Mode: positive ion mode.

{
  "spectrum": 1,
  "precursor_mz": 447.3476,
  "ions": [[141.1628,60],[149.0255,999,"C8H5O3+"],[150.0308,62],[167.0357,78,"C8H7O4+"],[254.9496,95],[445.2826,77]]
}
C28H47O4+; most likely C28H46O4 as [M+H]+. No structure assigned. Elutes at 4.6 min.

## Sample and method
Organism: Desmonostoc sp.
Instrument: impact
Sample metadata: fraction: BA5; strain: Cc2 (strain 142)
Data set: Fractionation of strain 142 and 5
